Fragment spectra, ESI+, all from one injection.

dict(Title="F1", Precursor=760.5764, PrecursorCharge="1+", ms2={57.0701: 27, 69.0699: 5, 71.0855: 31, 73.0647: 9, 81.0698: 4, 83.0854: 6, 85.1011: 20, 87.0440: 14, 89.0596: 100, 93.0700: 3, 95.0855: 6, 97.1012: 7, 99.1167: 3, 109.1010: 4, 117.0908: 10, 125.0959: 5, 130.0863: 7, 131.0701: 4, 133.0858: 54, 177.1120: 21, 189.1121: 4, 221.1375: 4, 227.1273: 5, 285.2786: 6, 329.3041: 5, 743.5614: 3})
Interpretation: Tentatively CCCCCCCCCCCCCCOCCOCCOCCOCCOCCOCCOCCOCCOCCOCCOCCOCCO or a related isomer (C38H78O13, [M+NH4]+). RT 7.9 min.
Structure candidates for C38H78O13 [M+NH4]+, most likely first: CCCCCCCCCCCCCCOCCOCCOCCOCCOCCOCCOCCOCCOCCOCCOCCOCCO, p=52%; other, p=48%

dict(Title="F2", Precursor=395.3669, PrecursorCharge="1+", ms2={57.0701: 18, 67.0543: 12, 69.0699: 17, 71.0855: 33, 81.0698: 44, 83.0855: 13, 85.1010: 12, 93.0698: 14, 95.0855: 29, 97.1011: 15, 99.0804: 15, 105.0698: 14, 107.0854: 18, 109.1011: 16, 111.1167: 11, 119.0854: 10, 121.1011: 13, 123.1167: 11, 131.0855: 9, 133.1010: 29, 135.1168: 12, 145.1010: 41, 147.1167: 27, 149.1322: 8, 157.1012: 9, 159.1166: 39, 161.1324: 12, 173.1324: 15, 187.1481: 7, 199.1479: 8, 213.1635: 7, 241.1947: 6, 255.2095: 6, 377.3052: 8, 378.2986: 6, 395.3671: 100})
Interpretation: Main product ions: 159.1166 C12H15+, 145.1010 C11H13+, 133.1010 C10H13+, 95.0855 C7H11+, 81.0698 C6H9+, 71.0855 C5H11+. Likely formula C29H50O2 ([M+H-2H2O]+, ion C29H47+). RT 7.9 min.

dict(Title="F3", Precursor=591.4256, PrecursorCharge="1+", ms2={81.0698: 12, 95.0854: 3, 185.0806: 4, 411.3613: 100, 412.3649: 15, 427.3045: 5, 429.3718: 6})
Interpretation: Losses from the precursor: C6H12O6 to 411.3613. Tentatively CCC(CCC(C)C1CCC2C3C(=O)C=C4CC(OC5OC(CO)C(O)C(O)C5O)CCC4(C)C3CCC12C)C(C)C or a related isomer (C35H58O7, [M+H]+). RT 7.9 min.
Structure candidates for C35H58O7 [M+H]+, most likely first: CCC(CCC(C)C1CCC2C3C(=O)C=C4CC(OC5OC(CO)C(O)C(O)C5O)CCC4(C)C3CCC12C)C(C)C, p=66%; other, p=34%

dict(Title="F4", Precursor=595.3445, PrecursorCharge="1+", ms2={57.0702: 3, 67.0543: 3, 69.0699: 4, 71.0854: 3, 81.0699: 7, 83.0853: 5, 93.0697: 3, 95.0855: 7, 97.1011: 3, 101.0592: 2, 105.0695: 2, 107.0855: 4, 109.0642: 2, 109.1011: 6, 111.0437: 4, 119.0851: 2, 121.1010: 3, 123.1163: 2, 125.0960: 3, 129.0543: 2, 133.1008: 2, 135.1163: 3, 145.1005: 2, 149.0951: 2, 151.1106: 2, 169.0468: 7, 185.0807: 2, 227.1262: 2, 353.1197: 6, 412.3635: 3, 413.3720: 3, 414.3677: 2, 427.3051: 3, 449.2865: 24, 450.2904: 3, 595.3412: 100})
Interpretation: Losses from the precursor: C6H10O4 to 449.2865. By mass alone: 109.1011 C8H13+, 95.0855 C7H11+, 81.0699 C6H9+. RT 7.9 min.

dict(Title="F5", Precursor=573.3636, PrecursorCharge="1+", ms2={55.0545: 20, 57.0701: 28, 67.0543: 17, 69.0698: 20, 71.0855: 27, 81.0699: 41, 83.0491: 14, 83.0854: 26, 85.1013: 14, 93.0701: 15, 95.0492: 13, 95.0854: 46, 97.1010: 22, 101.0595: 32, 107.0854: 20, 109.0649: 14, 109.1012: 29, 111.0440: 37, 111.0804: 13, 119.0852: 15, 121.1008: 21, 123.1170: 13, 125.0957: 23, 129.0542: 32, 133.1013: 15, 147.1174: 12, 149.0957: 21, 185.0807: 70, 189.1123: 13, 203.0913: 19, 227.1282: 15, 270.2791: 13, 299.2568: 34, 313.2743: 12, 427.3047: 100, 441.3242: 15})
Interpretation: Losses from the precursor: C6H10O4 to 427.3047. Best ion formula, uncertain: C30H53O10+. A better scan would help confirm this. RT 7.9 min.

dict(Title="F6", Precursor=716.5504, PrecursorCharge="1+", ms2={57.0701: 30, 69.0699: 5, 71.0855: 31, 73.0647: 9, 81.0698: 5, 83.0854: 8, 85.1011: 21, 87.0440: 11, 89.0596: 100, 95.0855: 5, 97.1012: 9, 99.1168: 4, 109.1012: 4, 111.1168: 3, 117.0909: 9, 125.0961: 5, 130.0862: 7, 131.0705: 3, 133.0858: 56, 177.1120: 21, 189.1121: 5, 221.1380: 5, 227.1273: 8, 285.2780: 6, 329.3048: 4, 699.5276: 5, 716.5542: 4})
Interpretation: Peaks explained: 133.0858 C6H13O3+, 89.0596 C4H9O2+, 71.0855 C5H11+, 57.0701 C4H9+. Tentatively CCCCCCCCCCCCCCOCCOCCOCCOCCOCCOCCOCCOCCOCCOCCOCCO or a related isomer (C36H74O12, [M+NH4]+). RT 7.9 min.
Structure candidates for C36H74O12 [M+NH4]+, most likely first: CCCCCCCCCCCCCCOCCOCCOCCOCCOCCOCCOCCOCCOCCOCCOCCO, p=55%; other, p=45%

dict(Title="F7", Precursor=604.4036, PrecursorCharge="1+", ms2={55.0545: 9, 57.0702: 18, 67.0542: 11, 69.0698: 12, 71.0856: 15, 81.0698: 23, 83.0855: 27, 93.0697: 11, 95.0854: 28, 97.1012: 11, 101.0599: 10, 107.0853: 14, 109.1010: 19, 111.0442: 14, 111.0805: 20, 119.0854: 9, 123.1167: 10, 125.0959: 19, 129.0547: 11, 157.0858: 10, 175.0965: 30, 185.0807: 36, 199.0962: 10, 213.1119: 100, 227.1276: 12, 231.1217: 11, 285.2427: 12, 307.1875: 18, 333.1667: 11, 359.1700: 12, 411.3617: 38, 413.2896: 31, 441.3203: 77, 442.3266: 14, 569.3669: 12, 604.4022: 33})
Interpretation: Losses from the precursor: H2O + NH3 to 569.3669. Fragment formulas: 441.3203 C25H45O6+, 411.3617 C29H47O+, 213.1119 C11H17O4+, 185.0807 C9H13O4+. Best ion formula, uncertain: C31H58NO10+. RT 7.9 min.

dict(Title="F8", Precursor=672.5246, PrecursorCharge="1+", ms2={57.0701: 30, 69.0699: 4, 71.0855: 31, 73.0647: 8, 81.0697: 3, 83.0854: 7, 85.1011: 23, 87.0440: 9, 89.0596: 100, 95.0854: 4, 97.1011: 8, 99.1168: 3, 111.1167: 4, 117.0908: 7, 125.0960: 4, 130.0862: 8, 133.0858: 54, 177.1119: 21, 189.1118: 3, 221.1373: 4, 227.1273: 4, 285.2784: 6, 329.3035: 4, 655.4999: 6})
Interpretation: Tentatively CCCCCCCCCCCCCCOCCOCCOCCOCCOCCOCCOCCOCCOCCOCCO or a related isomer (C34H70O11, [M+NH4]+). RT 7.9 min.
Structure candidates for C34H70O11 [M+NH4]+, most likely first: CCCCCCCCCCCCCCOCCOCCOCCOCCOCCOCCOCCOCCOCCOCCO, p=58%; other, p=42%

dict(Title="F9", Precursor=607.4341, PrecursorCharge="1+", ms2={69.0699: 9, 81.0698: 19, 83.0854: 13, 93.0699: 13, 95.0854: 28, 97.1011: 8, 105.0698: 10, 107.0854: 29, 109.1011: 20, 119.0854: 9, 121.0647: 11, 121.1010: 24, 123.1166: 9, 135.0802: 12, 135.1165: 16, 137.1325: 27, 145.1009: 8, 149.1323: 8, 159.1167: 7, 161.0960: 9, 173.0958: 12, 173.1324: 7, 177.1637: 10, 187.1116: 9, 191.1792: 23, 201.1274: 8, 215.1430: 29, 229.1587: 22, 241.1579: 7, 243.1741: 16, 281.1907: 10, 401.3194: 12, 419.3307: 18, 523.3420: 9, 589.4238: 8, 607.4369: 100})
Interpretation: Losses from the precursor: H2O to 589.4238. Best ion formula, uncertain: C39H59O5+. Another ion of the same compound would help confirm this. RT 8.0 min.

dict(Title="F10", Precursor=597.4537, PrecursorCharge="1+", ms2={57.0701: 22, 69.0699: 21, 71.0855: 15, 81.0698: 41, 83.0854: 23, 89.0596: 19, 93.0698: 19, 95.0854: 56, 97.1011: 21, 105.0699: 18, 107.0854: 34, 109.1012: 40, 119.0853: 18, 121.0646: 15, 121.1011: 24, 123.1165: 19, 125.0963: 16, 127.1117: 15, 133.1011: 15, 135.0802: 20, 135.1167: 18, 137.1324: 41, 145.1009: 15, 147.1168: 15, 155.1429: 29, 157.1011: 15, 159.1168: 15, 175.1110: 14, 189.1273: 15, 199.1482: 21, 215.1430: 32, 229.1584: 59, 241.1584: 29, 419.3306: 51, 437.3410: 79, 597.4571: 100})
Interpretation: By mass alone: 137.1324 C10H17+, 95.0854 C7H11+, 81.0698 C6H9+. Candidate ion formulas, none certain: C37H62N2O2P+, score 0.10. RT 8.0 min.

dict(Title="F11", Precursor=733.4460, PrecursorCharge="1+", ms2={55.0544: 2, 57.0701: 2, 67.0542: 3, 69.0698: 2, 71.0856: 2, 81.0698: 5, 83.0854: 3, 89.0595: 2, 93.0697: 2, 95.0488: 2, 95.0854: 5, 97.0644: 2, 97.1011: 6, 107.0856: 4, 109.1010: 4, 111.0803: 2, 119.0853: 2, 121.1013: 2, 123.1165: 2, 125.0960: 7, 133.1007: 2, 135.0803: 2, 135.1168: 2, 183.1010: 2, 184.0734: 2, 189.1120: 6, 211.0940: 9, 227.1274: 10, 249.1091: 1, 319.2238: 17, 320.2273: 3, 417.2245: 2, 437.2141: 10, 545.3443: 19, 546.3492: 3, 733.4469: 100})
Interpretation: Best ion formula, uncertain: C39H66NaO11+. RT 8.0 min.

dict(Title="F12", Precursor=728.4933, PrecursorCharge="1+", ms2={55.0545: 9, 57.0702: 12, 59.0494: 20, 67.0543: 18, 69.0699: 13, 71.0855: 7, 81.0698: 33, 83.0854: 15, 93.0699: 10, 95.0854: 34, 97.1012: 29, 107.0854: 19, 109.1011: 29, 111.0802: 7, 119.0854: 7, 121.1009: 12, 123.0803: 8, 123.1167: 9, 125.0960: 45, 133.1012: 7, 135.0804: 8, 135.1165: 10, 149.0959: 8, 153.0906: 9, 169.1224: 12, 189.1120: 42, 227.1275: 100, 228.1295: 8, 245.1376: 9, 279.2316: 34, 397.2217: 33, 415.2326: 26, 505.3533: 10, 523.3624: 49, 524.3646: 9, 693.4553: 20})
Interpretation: Losses from the precursor: H2O + NH3 to 693.4553. Best ion formula, uncertain: C39H70NO11+. RT 8.0 min.

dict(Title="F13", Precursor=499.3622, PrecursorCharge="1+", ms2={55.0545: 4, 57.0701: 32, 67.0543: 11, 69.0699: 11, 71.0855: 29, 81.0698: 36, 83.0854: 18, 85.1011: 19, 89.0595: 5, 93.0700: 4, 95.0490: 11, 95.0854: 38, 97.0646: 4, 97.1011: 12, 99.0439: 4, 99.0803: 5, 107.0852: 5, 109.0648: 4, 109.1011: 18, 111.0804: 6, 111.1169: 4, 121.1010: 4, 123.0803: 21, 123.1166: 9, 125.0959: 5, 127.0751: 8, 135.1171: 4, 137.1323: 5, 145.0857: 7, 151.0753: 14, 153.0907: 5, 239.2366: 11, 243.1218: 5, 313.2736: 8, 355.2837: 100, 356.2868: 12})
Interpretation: Best ion formula, uncertain: C28H51O7+. Another ion of the same compound would help confirm this. RT 8.0 min.

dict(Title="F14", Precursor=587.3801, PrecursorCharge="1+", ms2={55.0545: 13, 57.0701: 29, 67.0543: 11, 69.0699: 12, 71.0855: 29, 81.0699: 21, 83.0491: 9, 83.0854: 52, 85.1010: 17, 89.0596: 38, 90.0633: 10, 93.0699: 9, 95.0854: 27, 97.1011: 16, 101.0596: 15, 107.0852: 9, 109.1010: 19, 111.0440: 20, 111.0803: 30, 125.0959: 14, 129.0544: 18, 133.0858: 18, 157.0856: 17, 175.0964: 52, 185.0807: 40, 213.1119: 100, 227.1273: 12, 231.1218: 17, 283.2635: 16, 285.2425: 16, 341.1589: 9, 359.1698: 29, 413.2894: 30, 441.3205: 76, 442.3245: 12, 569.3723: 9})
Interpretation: Best ion formula, uncertain: C31H55O10+. RT 8.0 min.

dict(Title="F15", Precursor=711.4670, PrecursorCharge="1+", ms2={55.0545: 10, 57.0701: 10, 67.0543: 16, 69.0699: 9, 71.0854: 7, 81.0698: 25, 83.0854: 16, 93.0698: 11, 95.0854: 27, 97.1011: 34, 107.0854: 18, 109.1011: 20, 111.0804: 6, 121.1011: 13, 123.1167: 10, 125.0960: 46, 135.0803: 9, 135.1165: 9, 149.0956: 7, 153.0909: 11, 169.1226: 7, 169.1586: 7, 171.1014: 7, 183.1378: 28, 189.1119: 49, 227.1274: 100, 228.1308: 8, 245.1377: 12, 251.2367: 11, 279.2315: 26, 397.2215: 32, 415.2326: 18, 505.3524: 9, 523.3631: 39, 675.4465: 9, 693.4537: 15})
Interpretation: Fragments: 523.3631 C30H51O7+, 227.1274 C12H19O4+, 189.1119 C9H17O4+. Best ion formula, uncertain: C39H67O11+. RT 8.0 min.

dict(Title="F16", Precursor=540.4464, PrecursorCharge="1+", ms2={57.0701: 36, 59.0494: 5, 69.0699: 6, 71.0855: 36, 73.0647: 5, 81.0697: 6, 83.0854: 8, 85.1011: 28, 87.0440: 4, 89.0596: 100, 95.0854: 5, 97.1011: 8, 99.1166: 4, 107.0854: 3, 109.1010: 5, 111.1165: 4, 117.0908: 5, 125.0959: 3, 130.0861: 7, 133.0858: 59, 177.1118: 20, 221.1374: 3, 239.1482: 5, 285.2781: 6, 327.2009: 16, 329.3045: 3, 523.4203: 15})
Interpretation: Losses from the precursor: NH3 to 523.4203. Tentatively CCCCCCCCCCCCCCOCCOCCOCCOCCOCCOCCOCCO or a related isomer (C28H58O8, [M+NH4]+). RT 8.0 min.
Structure candidates for C28H58O8 [M+NH4]+, most likely first: CCCCCCCCCCCCCCOCCOCCOCCOCCOCCOCCOCCO, p=52%; other, p=48%

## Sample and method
Source given for the study: built environment
Acquired on: Q Exactive
Surface location: door_handle_labOrOffice
Method: C18 positive ESI Q Exactive Plus
Setting: office building
Extract: 50% ethanol
Material: linoleum surface swab
Dataset: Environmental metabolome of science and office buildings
Tags: built environment
